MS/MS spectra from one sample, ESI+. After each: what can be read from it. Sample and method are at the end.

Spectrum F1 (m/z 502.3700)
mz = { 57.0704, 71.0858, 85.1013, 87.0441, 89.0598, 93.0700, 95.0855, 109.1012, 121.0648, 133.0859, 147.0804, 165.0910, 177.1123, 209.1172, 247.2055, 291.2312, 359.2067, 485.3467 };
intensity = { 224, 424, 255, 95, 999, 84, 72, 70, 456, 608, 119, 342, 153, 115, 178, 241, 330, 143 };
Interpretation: [M+NH4]+ of C27H48O7; a weak lead is CCCCCCCCCc1ccc(OCCOCCOCCOCCOCCOCCO)cc1 or something close to it. Likely class: Benzene and substituted derivatives. Estimated probability 0.51. Eluted at 4.5 min.
Structure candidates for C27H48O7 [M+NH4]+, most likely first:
  CCCCCCC(C)(C)c1ccc(OCCOCCOCCOCCOCCOCCO)cc1, p=21%
  CCCCCCCCCc1ccc(OCCOCCOCCOCCOCCOCCO)cc1, p=14%
  not listed, p=65%

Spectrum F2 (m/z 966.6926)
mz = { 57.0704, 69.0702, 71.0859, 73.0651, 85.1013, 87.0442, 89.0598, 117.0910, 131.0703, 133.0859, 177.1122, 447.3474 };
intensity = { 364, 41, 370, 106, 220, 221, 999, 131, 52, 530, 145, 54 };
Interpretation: [M+NH4]+ of C47H96O18; a weak lead is CCCCCCCCCCCCCOCCOCCOCCOCCOCCOCCOCCOCCOCCOCCOCCOCCOCCOCCOCCOCCOCCO or something close to it. Estimated probability 0.51. Eluted at 4.5 min.
Structure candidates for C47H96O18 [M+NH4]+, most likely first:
  CCCCCCCCCCCCCOCCOCCOCCOCCOCCOCCOCCOCCOCCOCCOCCOCCOCCOCCOCCOCCOCCO, p=28%
  CC(C)CCCCCCCCCCOCCOCCOCCOCCOCCOCCOCCOCCOCCOCCOCCOCCOCCOCCOCCOCCOCCO, p=15%
  not listed, p=57%

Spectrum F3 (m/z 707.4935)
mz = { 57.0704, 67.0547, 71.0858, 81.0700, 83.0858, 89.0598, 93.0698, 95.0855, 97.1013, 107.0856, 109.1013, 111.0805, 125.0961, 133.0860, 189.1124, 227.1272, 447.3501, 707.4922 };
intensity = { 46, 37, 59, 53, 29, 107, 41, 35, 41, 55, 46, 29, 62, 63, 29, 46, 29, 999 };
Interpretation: Likely formula C35H72O12 ([M+Na]+, ion C35H72NaO12+). Likely class: Organooxygen compounds. Another ion of the same compound would help confirm this. Estimated probability 0.84. Eluted at 4.5 min.

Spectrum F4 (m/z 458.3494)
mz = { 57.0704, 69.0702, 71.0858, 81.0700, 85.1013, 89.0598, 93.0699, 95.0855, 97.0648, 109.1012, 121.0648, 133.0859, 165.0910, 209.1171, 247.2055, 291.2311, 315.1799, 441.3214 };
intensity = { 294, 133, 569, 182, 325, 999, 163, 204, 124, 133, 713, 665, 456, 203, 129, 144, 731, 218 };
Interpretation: Losses from the precursor: NH3 to 441.3214. [M+NH4]+ of C25H44O6; a weak lead is CCCCCCCCCc1ccc(OCCOCCOCCOCCOCCO)cc1 or something close to it. Likely class: Benzene and substituted derivatives. Estimated probability 0.51. Eluted at 4.5 min.
Structure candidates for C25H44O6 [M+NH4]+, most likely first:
  CCCCCCC(C)(C)c1ccc(OCCOCCOCCOCCOCCO)cc1, p=28%
  CCCCCCCCCc1ccc(OCCOCCOCCOCCOCCO)cc1, p=14%
  not listed, p=58%

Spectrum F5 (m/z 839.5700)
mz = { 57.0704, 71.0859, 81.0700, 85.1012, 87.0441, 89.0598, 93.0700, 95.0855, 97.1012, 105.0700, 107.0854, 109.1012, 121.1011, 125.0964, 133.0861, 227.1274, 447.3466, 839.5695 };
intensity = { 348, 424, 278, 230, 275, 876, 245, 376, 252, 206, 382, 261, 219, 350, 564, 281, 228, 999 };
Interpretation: Likely formula C41H84O15 ([M+Na]+, ion C41H84NaO15+). Another ion of the same compound would help confirm this. Estimated probability 0.71. Eluted at 4.5 min.

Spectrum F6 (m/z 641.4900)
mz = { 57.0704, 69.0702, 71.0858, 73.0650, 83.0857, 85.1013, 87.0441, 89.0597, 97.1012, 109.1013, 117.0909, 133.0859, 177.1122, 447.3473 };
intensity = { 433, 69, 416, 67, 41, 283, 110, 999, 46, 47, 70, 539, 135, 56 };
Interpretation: Tentative composition C32H69N2O10+. Another ion of the same compound would help confirm this. Estimated probability 0.59. Eluted at 4.6 min.

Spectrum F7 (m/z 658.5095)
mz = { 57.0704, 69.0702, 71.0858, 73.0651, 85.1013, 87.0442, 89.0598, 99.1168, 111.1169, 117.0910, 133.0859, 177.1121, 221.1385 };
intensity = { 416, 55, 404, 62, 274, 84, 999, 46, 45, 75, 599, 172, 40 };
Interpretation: [M+NH4]+ of C33H68O11; a weak lead is C13-Alcohol-10-ethoxylate, CCCCCCCCCCCCCOCCOCCOCCOCCOCCOCCOCCOCCOCCOCCO or something close to it. Likely class: Organooxygen compounds. Estimated probability 0.53. Eluted at 4.6 min.
Structure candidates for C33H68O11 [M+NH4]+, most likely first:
  C13-Alcohol-10-ethoxylate, CCCCCCCCCCCCCOCCOCCOCCOCCOCCOCCOCCOCCOCCOCCO, p=38%
  CC(C)CCCCCCCCCCOCCOCCOCCOCCOCCOCCOCCOCCOCCOCCO, p=4%
  not listed, p=58%

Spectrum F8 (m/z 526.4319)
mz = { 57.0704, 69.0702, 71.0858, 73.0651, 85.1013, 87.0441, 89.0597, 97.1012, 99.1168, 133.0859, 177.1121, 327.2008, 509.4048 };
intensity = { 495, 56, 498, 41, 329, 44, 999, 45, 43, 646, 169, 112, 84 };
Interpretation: [M+NH4]+ of C27H56O8; a weak lead is CCCCCCCCCCCCCOCCOCCOCCOCCOCCOCCOCCO or something close to it. Likely class: Organooxygen compounds. Estimated probability 0.69. Eluted at 4.6 min.
Structure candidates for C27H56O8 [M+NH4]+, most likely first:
  CCCCCCCCCCCCCOCCOCCOCCOCCOCCOCCOCCO, p=69%
  CC(C)CCCCCCCCCCOCCOCCOCCOCCOCCOCCOCCO, p=4%
  not listed, p=27%

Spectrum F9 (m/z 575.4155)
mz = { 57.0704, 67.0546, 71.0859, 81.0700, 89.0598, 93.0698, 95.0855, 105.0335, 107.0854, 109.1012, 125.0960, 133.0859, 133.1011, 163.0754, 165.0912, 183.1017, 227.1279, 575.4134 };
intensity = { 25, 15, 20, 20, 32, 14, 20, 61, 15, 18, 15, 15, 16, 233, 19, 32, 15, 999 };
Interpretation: Likely formula C29H60O9 ([M+Na]+, ion C29H60NaO9+). Another ion of the same compound would help confirm this. Estimated probability 0.78. Eluted at 4.6 min.

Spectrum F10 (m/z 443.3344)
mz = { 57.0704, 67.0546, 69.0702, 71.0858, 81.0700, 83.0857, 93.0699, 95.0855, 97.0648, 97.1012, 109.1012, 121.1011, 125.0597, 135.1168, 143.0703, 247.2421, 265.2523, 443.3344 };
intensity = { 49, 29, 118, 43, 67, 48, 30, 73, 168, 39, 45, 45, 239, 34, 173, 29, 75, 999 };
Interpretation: Likely formula C23H48O6 ([M+Na]+, ion C23H48NaO6+). Likely class: Organooxygen compounds. Another ion of the same compound would help confirm this. Estimated probability 0.84. Eluted at 4.6 min.

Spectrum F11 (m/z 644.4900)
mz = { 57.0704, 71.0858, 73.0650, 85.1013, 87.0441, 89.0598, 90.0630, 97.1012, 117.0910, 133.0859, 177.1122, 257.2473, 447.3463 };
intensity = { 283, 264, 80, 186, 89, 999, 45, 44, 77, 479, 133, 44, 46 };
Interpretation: [M+NH4]+ of C32H66O11; a weak lead is CCCCCCCCCCCCOCCOCCOCCOCCOCCOCCOCCOCCOCCOCCO or something close to it. Likely class: Organooxygen compounds. Estimated probability 0.54. Eluted at 4.6 min.
Structure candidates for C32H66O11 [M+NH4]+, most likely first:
  CCCCCCCCCCCCOCCOCCOCCOCCOCCOCCOCCOCCOCCOCCO, p=54%
  not listed, p=46%

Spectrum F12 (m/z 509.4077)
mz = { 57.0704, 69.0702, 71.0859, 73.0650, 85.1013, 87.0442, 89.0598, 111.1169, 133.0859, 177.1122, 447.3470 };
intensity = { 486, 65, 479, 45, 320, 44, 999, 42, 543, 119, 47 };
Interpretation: By mass alone: 89.0598 C4H9O2+, 85.1013 C6H13+, 71.0859 C5H11+, 69.0702 C5H9+, 57.0704 C4H9+. Eluted at 4.6 min.

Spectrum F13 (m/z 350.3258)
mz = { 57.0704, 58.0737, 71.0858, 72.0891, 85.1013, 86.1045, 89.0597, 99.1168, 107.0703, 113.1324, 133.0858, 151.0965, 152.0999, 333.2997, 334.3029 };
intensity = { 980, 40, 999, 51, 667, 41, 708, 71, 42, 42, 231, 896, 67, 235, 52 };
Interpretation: Losses from the precursor: NH3 to 333.2997. Assigned ions: 333.2997 C19H41O4+, 151.0965 C6H15O4+, 99.1168 C7H15+, 85.1013 C6H13+, 71.0858 C5H11+, 57.0704 C4H9+. [M+NH4]+ of C19H40O4; a weak lead is 2-[2-(2-tridecoxyethoxy)ethoxy]ethanol, CCCCCCCCCCCCCOCCOCCOCCO or something close to it. Likely class: Organooxygen compounds. Estimated probability 0.59. Eluted at 4.6 min.
Structure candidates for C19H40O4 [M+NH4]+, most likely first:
  2-[2-(2-tridecoxyethoxy)ethoxy]ethanol, CCCCCCCCCCCCCOCCOCCOCCO, p=59%
  2-[2-[2-(11-methyldodecoxy)ethoxy]ethoxy]ethanol, CC(C)CCCCCCCCCCOCCOCCOCCO, p=7%
  not listed, p=34%

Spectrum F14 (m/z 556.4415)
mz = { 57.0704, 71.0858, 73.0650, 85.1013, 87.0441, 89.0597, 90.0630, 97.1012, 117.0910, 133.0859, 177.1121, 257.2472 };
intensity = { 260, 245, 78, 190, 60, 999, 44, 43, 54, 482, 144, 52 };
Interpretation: [M+NH4]+ of C28H58O9; probably Octaethylene glycol monododecyl ether, CCCCCCCCCCCCOCCOCCOCCOCCOCCOCCOCCOCCO or a near isomer. Likely class: Organooxygen compounds. Estimated probability 0.74. Eluted at 4.6 min.
Structure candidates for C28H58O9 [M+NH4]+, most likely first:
  Octaethylene glycol monododecyl ether, CCCCCCCCCCCCOCCOCCOCCOCCOCCOCCOCCOCCO, p=74%
  not listed, p=26%

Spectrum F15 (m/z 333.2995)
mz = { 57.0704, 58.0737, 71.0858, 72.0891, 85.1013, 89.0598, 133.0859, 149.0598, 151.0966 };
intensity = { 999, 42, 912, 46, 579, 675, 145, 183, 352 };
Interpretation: [M+H]+ of C19H40O4; a weak lead is 2-[2-(2-tridecoxyethoxy)ethoxy]ethanol, CCCCCCCCCCCCCOCCOCCOCCO or something close to it. Likely class: Organooxygen compounds. Estimated probability 0.65. Eluted at 4.6 min.
Structure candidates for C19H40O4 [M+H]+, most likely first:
  2-[2-(2-tridecoxyethoxy)ethoxy]ethanol, CCCCCCCCCCCCCOCCOCCOCCO, p=65%
  2-[2-[2-(11-methyldodecoxy)ethoxy]ethoxy]ethanol, CC(C)CCCCCCCCCCOCCOCCOCCO, p=4%
  not listed, p=31%

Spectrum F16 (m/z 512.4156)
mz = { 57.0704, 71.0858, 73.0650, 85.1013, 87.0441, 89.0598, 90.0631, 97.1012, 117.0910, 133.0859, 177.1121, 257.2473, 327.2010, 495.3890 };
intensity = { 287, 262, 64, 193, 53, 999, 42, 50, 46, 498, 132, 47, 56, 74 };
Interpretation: Fragments: 495.3890 C26H55O8+, 177.1121 C8H17O4+, 89.0598 C4H9O2+, 85.1013 C6H13+, 71.0858 C5H11+, 57.0704 C4H9+. [M+NH4]+ of C26H54O8; a weak lead is Dodecylheptaglycol, CCCCCCCCCCCCOCCOCCOCCOCCOCCOCCOCCO or something close to it. Likely class: Organooxygen compounds. Estimated probability 0.54. Eluted at 4.7 min.
Structure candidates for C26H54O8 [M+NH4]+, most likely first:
  Dodecylheptaglycol, CCCCCCCCCCCCOCCOCCOCCOCCOCCOCCOCCO, p=54%
  not listed, p=46%

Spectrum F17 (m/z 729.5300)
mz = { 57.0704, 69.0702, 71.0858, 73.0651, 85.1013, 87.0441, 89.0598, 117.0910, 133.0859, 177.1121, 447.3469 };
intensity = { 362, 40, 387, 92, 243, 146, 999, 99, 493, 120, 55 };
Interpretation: By mass alone: 89.0598 C4H9O2+, 87.0441 C4H7O2+, 85.1013 C6H13+, 73.0651 C4H9O+, 71.0858 C5H11+, 57.0704 C4H9+. Eluted at 4.7 min.

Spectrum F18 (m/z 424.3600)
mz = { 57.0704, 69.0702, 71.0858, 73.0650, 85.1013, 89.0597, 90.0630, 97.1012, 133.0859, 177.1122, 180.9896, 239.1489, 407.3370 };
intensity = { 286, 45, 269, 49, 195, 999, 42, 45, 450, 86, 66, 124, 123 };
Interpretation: [M+NH4]+ of C22H46O6; a weak lead is Laureth-5, CCCCCCCCCCCCOCCOCCOCCOCCOCCO or something close to it. Likely class: Organooxygen compounds. Estimated probability 0.68. Eluted at 4.7 min.
Structure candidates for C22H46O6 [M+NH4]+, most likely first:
  Laureth-5, CCCCCCCCCCCCOCCOCCOCCOCCOCCO, p=68%
  CCCCCC(C)CCCCCOCCOCCOCCOCCOCCO, p=7%
  CCCCCCCCC(C)CCOCCOCCOCCOCCOCCO, p=6%
  CCCCCCC(C)CCCCOCCOCCOCCOCCOCCO, p=3%
  not listed, p=16%

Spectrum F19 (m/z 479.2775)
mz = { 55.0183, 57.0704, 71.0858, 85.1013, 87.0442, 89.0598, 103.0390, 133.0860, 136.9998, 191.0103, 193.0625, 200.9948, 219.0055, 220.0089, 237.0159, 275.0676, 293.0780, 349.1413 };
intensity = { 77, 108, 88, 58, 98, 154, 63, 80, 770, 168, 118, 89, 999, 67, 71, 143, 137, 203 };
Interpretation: By mass alone: 103.0390 C4H7O3+, 89.0598 C4H9O2+, 87.0442 C4H7O2+, 85.1013 C6H13+, 71.0858 C5H11+, 57.0704 C4H9+, 55.0183 C3H3O+. Tentative formulas, best first: C23H44O8P+ (89% of fragment height). If right, neutral C23H43O8P, [M+H]+. Eluted at 4.7 min.

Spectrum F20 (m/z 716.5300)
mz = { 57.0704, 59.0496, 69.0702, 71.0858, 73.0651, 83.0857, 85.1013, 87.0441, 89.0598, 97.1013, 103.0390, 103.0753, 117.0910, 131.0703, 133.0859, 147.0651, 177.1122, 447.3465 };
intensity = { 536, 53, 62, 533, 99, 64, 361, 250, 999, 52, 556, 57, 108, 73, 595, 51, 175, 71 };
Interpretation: Tentative formulas, best first: C39H74NO10+ (97% of fragment height). If C39H74NO10+: fragments: 103.0390 C4H7O3+, 85.1013 C6H13+, 71.0858 C5H11+, 57.0704 C4H9+. Eluted at 4.7 min.

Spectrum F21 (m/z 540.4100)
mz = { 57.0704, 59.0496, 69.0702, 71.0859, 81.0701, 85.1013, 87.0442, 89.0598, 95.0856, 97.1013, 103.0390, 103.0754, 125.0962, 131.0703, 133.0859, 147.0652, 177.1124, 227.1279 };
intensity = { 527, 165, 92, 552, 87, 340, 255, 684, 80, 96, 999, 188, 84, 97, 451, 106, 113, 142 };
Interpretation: [M+NH4]+ of C27H54O9; a weak lead is CCCCCCCCCCCCCOCCOCCOCCOCCOCCOCCOCC(=O)O or something close to it. Likely class: Carboxylic acids and derivatives. Estimated probability 0.66. Eluted at 4.7 min.
Structure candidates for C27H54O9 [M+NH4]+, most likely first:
  CCCCCCCCCCCCCOCCOCCOCCOCCOCCOCCOCC(=O)O, p=66%
  not listed, p=34%

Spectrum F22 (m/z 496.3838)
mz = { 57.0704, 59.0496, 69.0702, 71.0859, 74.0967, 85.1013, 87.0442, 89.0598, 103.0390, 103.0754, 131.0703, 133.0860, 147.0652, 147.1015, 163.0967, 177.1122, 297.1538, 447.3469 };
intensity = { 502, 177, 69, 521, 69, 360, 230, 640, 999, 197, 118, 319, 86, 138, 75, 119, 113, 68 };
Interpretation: [M+NH4]+ of C25H50O8; a weak lead is CCCCCCCCCCCCCOCCOCCOCCOCCOCCOCC(=O)O or something close to it. Likely class: Carboxylic acids and derivatives. Estimated probability 0.60. Eluted at 4.7 min.
Structure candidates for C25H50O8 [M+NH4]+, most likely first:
  CCCCCCCCCCCCCOCCOCCOCCOCCOCCOCC(=O)O, p=60%
  not listed, p=40%

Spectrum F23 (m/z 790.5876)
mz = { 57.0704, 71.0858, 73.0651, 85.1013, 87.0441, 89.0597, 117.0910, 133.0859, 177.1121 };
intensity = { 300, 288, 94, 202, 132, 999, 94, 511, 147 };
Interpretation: Peaks explained: 89.0597 C4H9O2+, 85.1013 C6H13+, 71.0858 C5H11+, 57.0704 C4H9+. Likely formula C39H80O14 ([M+NH4]+, ion C39H84NO14+). Likely class: Organooxygen compounds. Estimated probability 0.90. Eluted at 4.7 min.
Structure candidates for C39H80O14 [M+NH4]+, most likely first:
  CCCCCCCCCCCCCOCCOCCOCCOCCOCCOCCOCCOCCOCCOCCOCCOCCOCCO, p=26%
  CC(C)CCCCCCCCCCOCCOCCOCCOCCOCCOCCOCCOCCOCCOCCOCCOCCOCCO, p=5%
  not listed, p=69%

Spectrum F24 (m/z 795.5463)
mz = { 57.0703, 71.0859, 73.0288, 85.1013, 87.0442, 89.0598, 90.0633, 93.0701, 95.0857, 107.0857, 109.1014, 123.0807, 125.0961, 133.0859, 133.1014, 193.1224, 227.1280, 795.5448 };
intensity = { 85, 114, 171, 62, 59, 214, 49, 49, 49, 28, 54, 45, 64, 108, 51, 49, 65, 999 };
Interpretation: Likely formula C39H80O14 ([M+Na]+, ion C39H80NaO14+). Likely class: Organooxygen compounds. Another ion of the same compound would help confirm this. Estimated probability 0.83. Eluted at 4.7 min.

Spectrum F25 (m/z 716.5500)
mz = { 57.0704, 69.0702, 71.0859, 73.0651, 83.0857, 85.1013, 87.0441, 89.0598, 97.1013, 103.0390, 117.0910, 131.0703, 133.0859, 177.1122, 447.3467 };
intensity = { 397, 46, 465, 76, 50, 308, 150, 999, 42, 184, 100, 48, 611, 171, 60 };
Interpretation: Fragment formulas: 177.1122 C8H17O4+, 103.0390 C4H7O3+, 89.0598 C4H9O2+, 85.1013 C6H13+, 71.0859 C5H11+, 57.0704 C4H9+. [M+NH4]+ of C36H74O12; a weak lead is CCCCCCCCCCCCCCOCCOCCOCCOCCOCCOCCOCCOCCOCCOCCOCCO or something close to it. Likely class: Organooxygen compounds. Estimated probability 0.55. Eluted at 4.7 min.
Structure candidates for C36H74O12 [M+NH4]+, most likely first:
  CCCCCCCCCCCCCCOCCOCCOCCOCCOCCOCCOCCOCCOCCOCCOCCO, p=55%
  not listed, p=45%

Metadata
Organism or sample type: Homo sapiens
MS platform: Q Exactive
Sample: material: arm skin swab; time: day 4; extract: ethanol-water (9:1); method: C18 reverse phase, positive ESI, Q Exactive
Tags: SEED, untargeted metabolomics, fecal
Repository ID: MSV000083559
